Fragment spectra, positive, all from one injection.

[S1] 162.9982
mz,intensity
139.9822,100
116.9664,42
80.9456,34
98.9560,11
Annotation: Reads as inorganic or metal-containing ion. Estimated probability 0.80. RT 2.2 min.

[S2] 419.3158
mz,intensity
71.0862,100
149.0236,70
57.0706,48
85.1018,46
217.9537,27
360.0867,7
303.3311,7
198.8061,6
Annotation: Low-mass fragments fit 85.1018 C6H13+, 71.0862 C5H11+. RT 2.2 min.

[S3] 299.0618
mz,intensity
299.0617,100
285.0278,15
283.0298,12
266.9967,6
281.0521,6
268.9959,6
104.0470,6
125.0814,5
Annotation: Reads as metal adduct ion. Estimated probability 0.52. RT 2.2 min.

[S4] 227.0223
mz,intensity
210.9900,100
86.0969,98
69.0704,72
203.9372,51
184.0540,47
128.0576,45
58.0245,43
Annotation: Reads as inorganic or metal-containing ion. This scan alone may not settle the call. Estimated probability 0.78. RT 2.2 min.

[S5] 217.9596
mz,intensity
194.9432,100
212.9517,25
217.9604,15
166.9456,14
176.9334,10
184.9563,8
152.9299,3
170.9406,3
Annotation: Reads as inorganic or metal-containing ion. Estimated probability 0.80. RT 2.1 min.

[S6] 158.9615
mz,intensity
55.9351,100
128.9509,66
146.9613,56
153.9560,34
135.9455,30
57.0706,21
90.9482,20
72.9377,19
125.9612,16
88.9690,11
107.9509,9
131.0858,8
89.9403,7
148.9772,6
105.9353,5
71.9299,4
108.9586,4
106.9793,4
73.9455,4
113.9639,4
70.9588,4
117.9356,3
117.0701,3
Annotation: Reads as inorganic or metal-containing ion. Estimated probability 0.80. RT 2.2 min.

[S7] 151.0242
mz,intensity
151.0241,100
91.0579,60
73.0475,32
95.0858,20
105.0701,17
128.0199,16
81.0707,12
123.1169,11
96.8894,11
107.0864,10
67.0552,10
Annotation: No annotation. RT 2.1 min.

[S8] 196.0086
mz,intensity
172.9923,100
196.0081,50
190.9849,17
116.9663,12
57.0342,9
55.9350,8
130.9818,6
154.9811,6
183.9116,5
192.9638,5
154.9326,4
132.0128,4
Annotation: Reads as inorganic or metal-containing ion. Estimated probability 0.80. RT 2.2 min.

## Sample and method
Source: Nodularia sphaerocarpa PCC 7804
Acquired on: Q Exactive HF
This injection: method: C18 reverse phase, positive ESI, Q Exactive HF; material: cell pellet; extract: methanol-water (4:1)
Project: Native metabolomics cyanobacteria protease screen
